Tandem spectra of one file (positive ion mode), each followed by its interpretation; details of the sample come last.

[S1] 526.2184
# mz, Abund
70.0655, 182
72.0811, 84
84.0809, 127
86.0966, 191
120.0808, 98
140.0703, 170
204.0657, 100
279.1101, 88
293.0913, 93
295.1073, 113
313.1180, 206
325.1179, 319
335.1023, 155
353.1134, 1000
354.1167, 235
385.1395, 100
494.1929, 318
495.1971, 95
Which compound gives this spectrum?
Best ion formula, uncertain: C27H32N3O8+. Confidence 0.53. Retention 2.8 min.
Annotated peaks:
m/z 494.1929 C26H28N3O7+ (loss of CH4O)
m/z 385.1395 C20H21N2O6+
m/z 353.1134 C19H17N2O5+
m/z 335.1023 C19H15N2O4+
m/z 325.1179 C18H17N2O4+
m/z 313.1180 C17H17N2O4+
m/z 295.1073 C17H15N2O3+
m/z 293.0913 C17H13N2O3+
m/z 204.0657 C11H10NO3+
m/z 140.0703 C7H10NO2+
m/z 120.0808 C8H10N+
m/z 86.0966 C5H12N+
m/z 84.0809 C5H10N+
m/z 72.0811 C4H10N+
m/z 70.0655 C4H8N+

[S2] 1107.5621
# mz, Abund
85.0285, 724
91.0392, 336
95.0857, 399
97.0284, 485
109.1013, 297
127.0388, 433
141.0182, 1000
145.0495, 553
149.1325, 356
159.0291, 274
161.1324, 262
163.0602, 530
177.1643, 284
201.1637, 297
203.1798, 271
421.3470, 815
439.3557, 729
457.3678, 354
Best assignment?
[M+H]+ of C53H86O24; a weak lead is CC1(C)CC2C3=CCC4C5(C)CCC(OC6OC(C(=O)O)C(O)C(O)C6OC6OC(CO)C(O)C(O)C6OC6OC(CO)C(O)C(O)C6O)C(C)(CO)C5CCC4(C)C3(C)CCC2(C)C(OC2OCC(O)C(O)C2O)C1O or something close to it. Confidence 0.53. Retention 2.9 min.
Annotated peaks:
m/z 457.3678 C30H49O3+
m/z 439.3557 C30H47O2+
m/z 421.3470 C30H45O+
m/z 203.1798 C15H23+
m/z 201.1637 C15H21+
m/z 177.1643 C13H21+
m/z 163.0602 C6H11O5+
m/z 161.1324 C12H17+
m/z 159.0291 C6H7O5+
m/z 149.1325 C11H17+
m/z 145.0495 C6H9O4+
m/z 141.0182 C6H5O4+
m/z 127.0388 C6H7O3+
m/z 109.1013 C8H13+
m/z 97.0284 C5H5O2+
m/z 95.0857 C7H11+
m/z 91.0392 C3H7O3+
m/z 85.0285 C4H5O2+
Structure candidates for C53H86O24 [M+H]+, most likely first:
Soyasaponin A2, CC1(C)CC2C3=CCC4C5(C)CCC(OC6OC(C(=O)O)C(O)C(O)C6OC6OC(CO)C(O)C(O)C6O)C(C)(CO)C5CCC4(C)C3(C)CCC2(C)C(OC2OCC(O)C(OC3OC(CO)C(O)C(O)C3O)C2O)C1O, p=0.30
CC1(C)CC2C3=CCC4C5(C)CCC(OC6OC(C(=O)O)C(O)C(O)C6OC6OC(CO)C(O)C(O)C6O)C(C)(CO)C5CCC4(C)C3(C)CCC2(C)C(OC2OCC(O)C(O)C2OC2OC(CO)C(O)C(O)C2O)C1O, p=0.12
CC1(C)CC2C3=CCC4C5(C)CCC(OC6OC(C(=O)O)C(O)C(O)C6OC6OC(CO)C(O)C(O)C6OC6OC(CO)C(O)C(O)C6O)C(C)(CO)C5CCC4(C)C3(C)CCC2(C)C(OC2OCC(O)C(O)C2O)C1O, p=0.06
CC1(C)CC(O)C2(CO)C(O)CC3(C)C(=CCC4C5(C)CCC(OC6OC(C(=O)O)C(O)C(OC7OCC(O)C(O)C7OC7OC(CO)C(O)C(O)C7O)C6OC6OC(CO)C(O)C(O)C6O)C(C)(C)C5CCC43C)C2C1, p=0.06
other, p=0.46

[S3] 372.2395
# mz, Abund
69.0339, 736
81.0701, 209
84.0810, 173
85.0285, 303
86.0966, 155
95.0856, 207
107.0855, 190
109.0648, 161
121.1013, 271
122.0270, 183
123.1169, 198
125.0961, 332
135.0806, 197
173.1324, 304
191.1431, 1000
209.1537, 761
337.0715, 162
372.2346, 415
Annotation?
Best ion formula, uncertain: C19H34NO6+. Confidence 0.55. Retention 2.9 min.
Annotated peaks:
m/z 372.2346 C19H34NO6+ precursor
m/z 209.1537 C13H21O2+
m/z 191.1431 C13H19O+
m/z 173.1324 C13H17+
m/z 135.0806 C9H11O+
m/z 125.0961 C8H13O+
m/z 123.1169 C9H15+
m/z 109.0648 C7H9O+
m/z 107.0855 C8H11+
m/z 95.0856 C7H11+
m/z 86.0966 C5H12N+
m/z 85.0285 C4H5O2+
m/z 84.0810 C5H10N+
m/z 81.0701 C6H9+
m/z 69.0339 C4H5O+

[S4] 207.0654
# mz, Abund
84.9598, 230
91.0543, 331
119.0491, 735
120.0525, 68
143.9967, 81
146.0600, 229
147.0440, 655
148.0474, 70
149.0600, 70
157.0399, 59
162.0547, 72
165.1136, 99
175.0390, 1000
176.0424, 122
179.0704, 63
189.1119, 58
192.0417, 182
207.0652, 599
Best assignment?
Likely Sinapic acid, COc1cc(C=CC(=O)O)cc(OC)c1O (C11H12O5, [M+H-H2O]+). Confidence 0.81. Retention 2.8 min.
Annotated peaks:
m/z 207.0652 C11H11O4+ precursor
m/z 192.0417 C10H8O4+•
m/z 179.0704 C10H11O3+ (loss of CO)
m/z 175.0390 C10H7O3+ (loss of CH4O)
m/z 149.0600 C9H9O2+ (loss of C2H2O2)
m/z 147.0440 C9H7O2+ coumaroyl acylium
m/z 119.0491 C8H7O+ (loss of C3H4O3)
m/z 91.0543 C7H7+ benzyl/tropylium
Structure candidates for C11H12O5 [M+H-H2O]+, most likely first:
Sinapic acid, COc1cc(C=CC(=O)O)cc(OC)c1O, p=0.81
other, p=0.19

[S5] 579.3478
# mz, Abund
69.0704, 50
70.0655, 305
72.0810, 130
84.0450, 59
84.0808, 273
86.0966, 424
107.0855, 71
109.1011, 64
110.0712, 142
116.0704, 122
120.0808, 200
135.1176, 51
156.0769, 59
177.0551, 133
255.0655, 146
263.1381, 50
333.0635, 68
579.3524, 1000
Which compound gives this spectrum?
Fragments with one fitting formula: 135.1176 C10H15+, 120.0808 C8H10N+, 116.0704 C5H10NO2+, 109.1011 C8H13+, 107.0855 C8H11+, 86.0966 C5H12N+, 84.0808 C5H10N+, 84.0450 C4H6NO+, 72.0810 C4H10N+, 70.0655 C4H8N+, 69.0704 C5H9+. Commonly read as 120.0808 (phenylalanine immonium), 86.0966 (leucine or isoleucine immonium), 84.0808 (lysine or pipecolate immonium), though other structures fit. No formula scored well. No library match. Retention 3.1 min.

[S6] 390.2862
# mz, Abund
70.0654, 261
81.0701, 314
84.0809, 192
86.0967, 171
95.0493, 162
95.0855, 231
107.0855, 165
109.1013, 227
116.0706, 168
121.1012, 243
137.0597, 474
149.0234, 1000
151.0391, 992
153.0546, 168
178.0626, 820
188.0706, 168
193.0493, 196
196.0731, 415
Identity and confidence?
Best ion formula, uncertain: C20H40NO6+. This scan alone may not settle the call. Confidence 0.74. Retention 3.0 min.
Annotated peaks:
m/z 196.0731 C10H12O4+•
m/z 178.0626 C10H10O3+•
m/z 153.0546 C8H9O3+
m/z 151.0391 C8H7O3+
m/z 149.0234 C8H5O3+
m/z 137.0597 C8H9O2+
m/z 109.1013 C8H13+
m/z 107.0855 C8H11+
m/z 95.0855 C7H11+
m/z 95.0493 C6H7O+
m/z 81.0701 C6H9+

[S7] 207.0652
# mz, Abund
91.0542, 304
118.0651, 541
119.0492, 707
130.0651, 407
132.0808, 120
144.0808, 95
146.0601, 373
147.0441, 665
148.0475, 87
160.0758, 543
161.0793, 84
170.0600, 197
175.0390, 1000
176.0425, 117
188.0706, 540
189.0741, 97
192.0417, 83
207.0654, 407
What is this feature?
Ion C11H11O4+, likely [M+H]+ of C11H10O4; structure open. Retention 2.4 min.

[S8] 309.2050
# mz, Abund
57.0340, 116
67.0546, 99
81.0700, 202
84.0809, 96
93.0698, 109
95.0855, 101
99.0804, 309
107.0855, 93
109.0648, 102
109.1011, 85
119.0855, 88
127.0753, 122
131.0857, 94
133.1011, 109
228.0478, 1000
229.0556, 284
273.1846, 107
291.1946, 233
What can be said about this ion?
The ion is C18H29O4+. Confidence 0.99. Retention 2.7 min.
Annotated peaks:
m/z 291.1946 C18H27O3+ (loss of H2O)
m/z 273.1846 C18H25O2+ (loss of 2 H2O)
m/z 133.1011 C10H13+
m/z 131.0857 C10H11+
m/z 127.0753 C7H11O2+
m/z 119.0855 C9H11+
m/z 109.1011 C8H13+
m/z 109.0648 C7H9O+
m/z 107.0855 C8H11+
m/z 99.0804 C6H11O+
m/z 95.0855 C7H11+
m/z 93.0698 C7H9+
m/z 81.0700 C6H9+
m/z 67.0546 C5H7+
m/z 57.0340 C3H5O+

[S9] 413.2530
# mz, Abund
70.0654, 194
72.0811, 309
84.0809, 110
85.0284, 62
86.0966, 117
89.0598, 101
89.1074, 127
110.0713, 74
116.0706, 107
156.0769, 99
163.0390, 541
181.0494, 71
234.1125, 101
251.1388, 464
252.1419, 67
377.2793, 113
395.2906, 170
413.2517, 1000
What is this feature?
Best ion formula, uncertain: C23H33N4O3+. This scan alone may not settle the call. Confidence 0.72. Retention 2.7 min.
Annotated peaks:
m/z 413.2517 C23H33N4O3+ precursor
m/z 251.1388 C13H19N2O3+
m/z 234.1125 C13H16NO3+
m/z 181.0494 C7H7N3O3+•
m/z 163.0390 C9H7O3+
m/z 156.0769 C6H10N3O2+
m/z 116.0706 C5H10NO2+
m/z 110.0713 C5H8N3+
m/z 89.1074 C4H13N2+
m/z 86.0966 C5H12N+
m/z 85.0284 C4H5O2+
m/z 84.0809 C5H10N+
m/z 72.0811 C4H10N+
m/z 70.0654 C4H8N+

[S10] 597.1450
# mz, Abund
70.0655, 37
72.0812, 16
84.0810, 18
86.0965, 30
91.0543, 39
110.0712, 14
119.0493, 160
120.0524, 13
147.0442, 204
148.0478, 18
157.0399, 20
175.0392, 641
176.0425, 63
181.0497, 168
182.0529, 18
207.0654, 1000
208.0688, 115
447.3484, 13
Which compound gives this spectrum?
Best ion formula, uncertain: C26H29O16+. Confidence 0.79. Retention 2.6 min.
Annotated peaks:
m/z 207.0654 C11H11O4+
m/z 181.0497 C9H9O4+
m/z 175.0392 C10H7O3+
m/z 147.0442 C9H7O2+
m/z 119.0493 C8H7O+

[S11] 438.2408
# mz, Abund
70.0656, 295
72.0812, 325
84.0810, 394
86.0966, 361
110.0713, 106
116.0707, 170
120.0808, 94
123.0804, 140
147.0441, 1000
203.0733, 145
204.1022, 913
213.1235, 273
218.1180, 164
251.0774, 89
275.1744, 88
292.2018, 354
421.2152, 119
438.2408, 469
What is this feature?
[M+H]+ of C25H31N3O4; probably Dicoumaroyl Spermidine, O=C(C=Cc1ccc(O)cc1)NCCCCNCCCNC(=O)C=Cc1ccc(O)cc1 or a near isomer. Confidence 0.77. Retention 2.6 min.
Annotated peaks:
m/z 438.2408 C25H32N3O4+ precursor
m/z 292.2018 C16H26N3O2+
m/z 275.1744 C16H23N2O2+
m/z 218.1180 C13H16NO2+
m/z 213.1235 C10H17N2O3+
m/z 204.1022 C12H14NO2+
m/z 203.0733 C15H9N+•
m/z 147.0441 C9H7O2+
m/z 123.0804 C8H11O+
m/z 120.0808 C8H10N+
m/z 116.0707 C5H10NO2+
m/z 110.0713 C5H8N3+
m/z 86.0966 C5H12N+
m/z 84.0810 C5H10N+
m/z 72.0812 C4H10N+
m/z 70.0656 C4H8N+
Structure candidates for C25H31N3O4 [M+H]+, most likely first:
Dicoumaroyl Spermidine, O=C(C=Cc1ccc(O)cc1)NCCCCNCCCNC(=O)C=Cc1ccc(O)cc1, p=0.40
O=C1CC(c2ccc(O)cc2)NCCCN(C(=O)C=Cc2ccc(O)cc2)CCCCN1, p=0.10
other, p=0.50

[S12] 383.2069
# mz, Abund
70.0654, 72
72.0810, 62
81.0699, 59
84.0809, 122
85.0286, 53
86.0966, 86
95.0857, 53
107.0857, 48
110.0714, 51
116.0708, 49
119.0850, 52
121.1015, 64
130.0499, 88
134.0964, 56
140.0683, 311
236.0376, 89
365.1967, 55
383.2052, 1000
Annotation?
Losses from the precursor: H2O to 365.1967. Tentative formulas, best first: C21H27N4O3+ (score 0.50, explains 94%). If right, neutral C21H26N4O3, [M+H]+. Assuming C21H27N4O3+: main product ions: 365.1967 C21H25N4O2+, 134.0964 C9H12N+, 130.0499 C5H8NO3+, 119.0850 C9H11+, 116.0708 C5H10NO2+, 110.0714 C5H8N3+, 107.0857 C8H11+, 95.0857 C7H11+, 86.0966 C5H12N+, 85.0286 C4H5O2+, 84.0809 C5H10N+, 81.0699 C6H9+, 72.0810 C4H10N+, 70.0654 C4H8N+. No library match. Retention 3.0 min.

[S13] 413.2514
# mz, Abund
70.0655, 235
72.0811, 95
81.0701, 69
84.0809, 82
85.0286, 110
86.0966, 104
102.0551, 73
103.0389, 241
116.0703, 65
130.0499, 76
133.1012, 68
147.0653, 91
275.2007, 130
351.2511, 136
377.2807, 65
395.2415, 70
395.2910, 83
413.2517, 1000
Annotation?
Losses from the precursor: H2O to 395.2415. Fragments with one fitting formula: 133.1012 C10H13+, 130.0499 C5H8NO3+, 116.0703 C5H10NO2+, 103.0389 C4H7O3+, 102.0551 C4H8NO2+, 86.0966 C5H12N+, 85.0286 C4H5O2+, 84.0809 C5H10N+, 81.0701 C6H9+, 72.0811 C4H10N+, 70.0655 C4H8N+. Commonly read as 86.0966 (leucine or isoleucine immonium), 84.0809 (lysine or pipecolate immonium), 70.0655 (proline immonium), though other structures fit. No formula scored well. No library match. Retention 2.9 min.

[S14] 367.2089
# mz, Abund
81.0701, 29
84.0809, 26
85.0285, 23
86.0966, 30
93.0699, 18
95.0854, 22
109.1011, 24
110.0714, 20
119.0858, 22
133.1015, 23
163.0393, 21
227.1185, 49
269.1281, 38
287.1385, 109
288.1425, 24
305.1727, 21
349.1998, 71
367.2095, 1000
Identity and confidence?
Losses from the precursor: H2O to 349.1998. Fragments with one fitting formula: 133.1015 C10H13+, 119.0858 C9H11+, 109.1011 C8H13+, 95.0854 C7H11+, 93.0699 C7H9+, 86.0966 C5H12N+, 85.0285 C4H5O2+, 84.0809 C5H10N+, 81.0701 C6H9+. Commonly read as 86.0966 (leucine or isoleucine immonium), 84.0809 (lysine or pipecolate immonium), though other structures fit. No formula scored well. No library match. Retention 3.1 min.

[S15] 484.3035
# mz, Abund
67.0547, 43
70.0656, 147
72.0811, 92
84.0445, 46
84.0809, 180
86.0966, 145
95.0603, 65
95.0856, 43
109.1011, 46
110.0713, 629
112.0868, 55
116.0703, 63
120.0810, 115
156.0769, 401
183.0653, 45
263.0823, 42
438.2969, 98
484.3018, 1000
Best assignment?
Losses from the precursor: CH2O2 to 438.2969. Fragments with one fitting formula: 120.0810 C8H10N+, 116.0703 C5H10NO2+, 109.1011 C8H13+, 95.0856 C7H11+, 95.0603 C5H7N2+, 86.0966 C5H12N+, 84.0809 C5H10N+, 84.0445 C4H6NO+, 72.0811 C4H10N+, 70.0656 C4H8N+, 67.0547 C5H7+. Commonly read as 120.0810 (phenylalanine immonium), 86.0966 (leucine or isoleucine immonium), 84.0809 (lysine or pipecolate immonium), though other structures fit. Tentative formulas, best first: C24H42N3O7+ (score 0.24, explains 94%). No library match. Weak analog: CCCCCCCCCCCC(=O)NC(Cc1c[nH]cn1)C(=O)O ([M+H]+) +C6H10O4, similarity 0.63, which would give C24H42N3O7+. Retention 2.7 min.

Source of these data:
Source: Mus musculus
Acquired on: Q Exactive
Study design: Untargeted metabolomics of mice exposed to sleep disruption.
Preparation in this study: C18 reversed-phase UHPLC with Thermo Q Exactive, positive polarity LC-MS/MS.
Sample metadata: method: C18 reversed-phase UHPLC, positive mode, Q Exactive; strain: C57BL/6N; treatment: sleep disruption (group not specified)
Data set: ONR MouseStudy
Tags: Sleep disruption
